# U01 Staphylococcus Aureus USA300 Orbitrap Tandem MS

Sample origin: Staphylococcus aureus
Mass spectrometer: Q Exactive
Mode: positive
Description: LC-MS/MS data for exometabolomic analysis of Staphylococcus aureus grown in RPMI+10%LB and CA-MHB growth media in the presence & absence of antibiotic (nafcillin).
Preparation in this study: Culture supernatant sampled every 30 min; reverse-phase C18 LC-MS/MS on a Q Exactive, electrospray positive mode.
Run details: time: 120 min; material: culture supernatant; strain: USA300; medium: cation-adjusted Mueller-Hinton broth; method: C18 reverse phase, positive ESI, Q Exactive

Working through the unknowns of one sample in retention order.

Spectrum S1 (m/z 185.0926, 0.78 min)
> 60.0448 (15.8) [C2H6NO+]
> 69.0702 (7.2) [C5H9+]
> 70.0654 (82.3) [C4H8N+]
> 74.0603 (1.9)
> 84.0446 (2.1)
> 84.0810 (3.0)
> 84.9598 (60.8)
> 86.0965 (59.8) [C5H12N+ (loss of C3HNO3)]
> 98.0602 (2.9)
> 98.8609 (1.6)
> 102.9704 (11.4)
> 109.0285 (2.1)
> 110.0714 (7.6)
> 112.0063 (1.5)
> 120.9812 (3.5)
> 121.9687 (2.2)
> 122.1045 (1.9)
> 125.9866 (8.9)
> 126.0554 (2.4)
> 139.0869 (12.0) [C7H11N2O+ (loss of CH2O2)]
> 143.9970 (17.6)
> 157.0973 (28.4) [C7H13N2O2+ (loss of CO)]
> 157.1336 (10.8)
> 162.0075 (2.0)
> 167.0816 (3.4) [C8H11N2O2+ (loss of H2O)]
> 174.1353 (2.8)
> 182.0578 (2.0)
> 185.0925 (100.0) [precursor]
-> C8H13N2O3+; most likely C8H12N2O3 as [M+H]+. No structure assigned. This scan alone may not settle the call.

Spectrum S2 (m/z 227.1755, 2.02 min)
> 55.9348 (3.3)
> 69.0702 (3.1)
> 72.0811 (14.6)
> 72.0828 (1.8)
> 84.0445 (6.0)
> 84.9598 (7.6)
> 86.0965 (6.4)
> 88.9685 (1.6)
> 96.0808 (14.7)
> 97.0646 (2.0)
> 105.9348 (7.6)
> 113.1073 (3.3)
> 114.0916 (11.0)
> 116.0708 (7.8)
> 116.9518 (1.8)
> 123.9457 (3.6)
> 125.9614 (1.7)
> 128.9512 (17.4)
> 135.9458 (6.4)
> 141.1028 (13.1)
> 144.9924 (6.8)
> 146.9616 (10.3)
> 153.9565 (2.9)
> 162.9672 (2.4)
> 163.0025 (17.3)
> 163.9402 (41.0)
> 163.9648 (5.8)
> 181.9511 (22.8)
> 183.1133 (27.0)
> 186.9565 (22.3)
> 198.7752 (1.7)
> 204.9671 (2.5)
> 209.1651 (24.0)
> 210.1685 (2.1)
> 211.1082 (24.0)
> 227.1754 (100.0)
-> Best ion formula, uncertain: C12H23N2O2+.

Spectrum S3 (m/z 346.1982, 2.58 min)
> 70.0655 (24.1) [C4H8N+]
> 71.0489 (4.0)
> 72.0811 (100.0) [C4H10N+]
> 82.9317 (4.7)
> 83.0381 (4.8)
> 84.0446 (10.2) [C4H6NO+]
> 84.0809 (28.7) [C5H10N+]
> 86.0965 (88.9) [C5H12N+]
> 102.0552 (8.6) [C4H8NO2+]
> 110.0716 (6.7) [C5H8N3+]
> 118.0865 (46.9) [C5H12NO2+]
> 129.1026 (6.9) [C6H13N2O+]
> 130.1060 (7.8)
> 152.8463 (4.9)
> 164.9733 (4.6)
> 183.1134 (54.1) [C9H15N2O2+]
> 199.1808 (21.9) [C11H23N2O+]
> 201.1241 (64.3) [C9H17N2O3+]
> 211.1078 (9.0) [C10H15N2O3+]
> 229.1179 (22.8) [C10H17N2O4+]
> 233.1329 (5.9)
> 234.0792 (6.1)
> 332.9715 (5.7)
-> [M+H]+ of C15H27N3O6; a weak lead is Glu-Val-Val, CC(C)C(NC(=O)C(NC(=O)C(N)CCC(=O)O)C(C)C)C(=O)O or something close to it.
Structure candidates for C15H27N3O6 [M+H]+, most likely first: Glu-Val-Val, CC(C)C(NC(=O)C(NC(=O)C(N)CCC(=O)O)C(C)C)C(=O)O (56%); something else (44%)
